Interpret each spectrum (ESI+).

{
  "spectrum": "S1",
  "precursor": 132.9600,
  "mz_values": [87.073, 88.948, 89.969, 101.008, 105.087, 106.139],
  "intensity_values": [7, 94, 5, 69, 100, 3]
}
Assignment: Likely inorganic or metal-containing ion. This scan alone may not settle the call. Confidence 0.78. Elutes at 11.2 min.

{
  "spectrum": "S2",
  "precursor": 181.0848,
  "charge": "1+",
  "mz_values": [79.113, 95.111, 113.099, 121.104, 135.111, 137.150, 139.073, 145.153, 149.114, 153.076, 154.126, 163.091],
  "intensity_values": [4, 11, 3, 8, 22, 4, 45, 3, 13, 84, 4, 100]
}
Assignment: Ion formula probably C10H13O3+. This scan alone may not settle the call. Some main peaks are unassigned, so the spectrum may be mixed. Elutes at 11.2 min.

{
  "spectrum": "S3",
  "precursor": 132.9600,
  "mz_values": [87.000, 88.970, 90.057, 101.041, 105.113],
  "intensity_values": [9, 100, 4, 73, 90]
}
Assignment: Likely inorganic or metal-containing ion. This scan alone may not settle the call. Confidence 0.78. Elutes at 11.2 min.

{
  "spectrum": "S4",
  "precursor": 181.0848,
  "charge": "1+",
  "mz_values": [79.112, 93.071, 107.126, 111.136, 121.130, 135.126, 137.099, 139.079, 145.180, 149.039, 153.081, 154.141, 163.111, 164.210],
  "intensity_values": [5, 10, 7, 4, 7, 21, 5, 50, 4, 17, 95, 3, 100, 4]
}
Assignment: Ion formula probably C10H13O3+. This scan alone may not settle the call. Some main peaks are unassigned, so the spectrum may be mixed. Elutes at 11.2 min.

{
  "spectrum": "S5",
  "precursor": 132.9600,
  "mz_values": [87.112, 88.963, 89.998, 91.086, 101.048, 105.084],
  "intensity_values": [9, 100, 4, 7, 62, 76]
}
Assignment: Likely inorganic or metal-containing ion. This scan alone may not settle the call. Confidence 0.78. Elutes at 11.2 min.

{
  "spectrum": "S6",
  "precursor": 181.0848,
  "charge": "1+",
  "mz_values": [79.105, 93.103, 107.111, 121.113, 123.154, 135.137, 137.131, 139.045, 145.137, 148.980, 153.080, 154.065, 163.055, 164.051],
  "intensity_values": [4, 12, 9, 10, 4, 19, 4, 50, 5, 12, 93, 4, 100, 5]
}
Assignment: Ion formula probably C10H13O3+. This scan alone may not settle the call. Some main peaks are unassigned, so the spectrum may be mixed. Elutes at 11.2 min.

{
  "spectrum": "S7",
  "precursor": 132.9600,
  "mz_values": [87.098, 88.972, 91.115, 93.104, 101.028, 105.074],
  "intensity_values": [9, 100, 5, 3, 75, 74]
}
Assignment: Likely inorganic or metal-containing ion. This scan alone may not settle the call. Confidence 0.78. Elutes at 11.2 min.

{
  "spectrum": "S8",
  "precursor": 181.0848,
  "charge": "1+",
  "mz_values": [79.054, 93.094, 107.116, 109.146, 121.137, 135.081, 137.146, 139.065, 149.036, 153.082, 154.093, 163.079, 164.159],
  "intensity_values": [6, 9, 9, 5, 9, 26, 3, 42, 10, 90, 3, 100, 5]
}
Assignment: Ion formula probably C10H13O3+. This scan alone may not settle the call. Some main peaks are unassigned, so the spectrum may be mixed. Elutes at 11.2 min.

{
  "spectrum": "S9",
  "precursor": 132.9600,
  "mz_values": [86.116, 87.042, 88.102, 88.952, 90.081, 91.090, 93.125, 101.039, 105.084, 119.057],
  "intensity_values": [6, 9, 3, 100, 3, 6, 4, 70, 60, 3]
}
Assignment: Likely inorganic or metal-containing ion. This scan alone may not settle the call. Confidence 0.78. Elutes at 11.2 min.

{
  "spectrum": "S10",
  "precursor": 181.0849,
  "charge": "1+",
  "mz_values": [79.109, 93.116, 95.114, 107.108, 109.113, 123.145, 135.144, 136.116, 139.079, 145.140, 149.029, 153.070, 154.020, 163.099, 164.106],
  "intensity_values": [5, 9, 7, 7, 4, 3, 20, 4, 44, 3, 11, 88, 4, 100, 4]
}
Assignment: Ion formula probably C10H13O3+. This scan alone may not settle the call. Some main peaks are unassigned, so the spectrum may be mixed. Elutes at 11.2 min.

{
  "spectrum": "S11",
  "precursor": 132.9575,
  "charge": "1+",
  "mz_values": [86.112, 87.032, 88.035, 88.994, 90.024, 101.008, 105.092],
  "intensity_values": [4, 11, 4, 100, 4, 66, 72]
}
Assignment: Likely inorganic or metal-containing ion. This scan alone may not settle the call. Confidence 0.65. Elutes at 11.2 min.

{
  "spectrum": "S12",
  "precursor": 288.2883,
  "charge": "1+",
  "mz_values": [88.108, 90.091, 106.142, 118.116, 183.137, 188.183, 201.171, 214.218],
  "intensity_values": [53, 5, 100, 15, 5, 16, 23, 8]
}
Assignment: Ion formula probably C17H38NO2+. This scan alone may not settle the call. Some main peaks are unassigned, so the spectrum may be mixed. Elutes at 11.2 min.

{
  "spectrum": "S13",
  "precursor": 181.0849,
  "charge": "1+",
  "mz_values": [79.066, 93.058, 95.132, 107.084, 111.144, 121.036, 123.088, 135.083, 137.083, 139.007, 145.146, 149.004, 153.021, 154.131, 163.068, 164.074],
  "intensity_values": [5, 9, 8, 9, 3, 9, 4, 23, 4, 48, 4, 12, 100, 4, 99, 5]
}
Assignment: Ion formula probably C10H13O3+. This scan alone may not settle the call. Some main peaks are unassigned, so the spectrum may be mixed. Elutes at 11.2 min.

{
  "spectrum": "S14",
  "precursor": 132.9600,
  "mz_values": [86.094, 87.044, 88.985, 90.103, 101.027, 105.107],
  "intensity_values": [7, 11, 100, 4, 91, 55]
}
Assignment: Likely inorganic or metal-containing ion. This scan alone may not settle the call. Confidence 0.78. Elutes at 11.2 min.

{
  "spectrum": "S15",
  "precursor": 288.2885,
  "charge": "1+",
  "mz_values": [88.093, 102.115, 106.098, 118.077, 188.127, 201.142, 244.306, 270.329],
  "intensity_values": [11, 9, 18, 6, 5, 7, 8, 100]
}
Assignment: Ion formula probably C17H38NO2+. This scan alone may not settle the call. Some main peaks are unassigned, so the spectrum may be mixed. Elutes at 11.3 min.

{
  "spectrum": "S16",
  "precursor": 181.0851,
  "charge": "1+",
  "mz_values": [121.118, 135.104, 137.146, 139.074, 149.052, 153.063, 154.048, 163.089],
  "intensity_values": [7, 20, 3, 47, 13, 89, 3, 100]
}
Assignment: Ion formula probably C10H13O3+. This scan alone may not settle the call. Some main peaks are unassigned, so the spectrum may be mixed. Elutes at 11.3 min.

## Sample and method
Species: Homo sapiens
Acquired on: LTQ Orbitrap Velos (Thermo Scientific)
Run details: material: maternal plasma
Project: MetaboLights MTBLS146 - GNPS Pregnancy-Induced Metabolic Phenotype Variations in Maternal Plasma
Keywords: Homo sapiens
Repository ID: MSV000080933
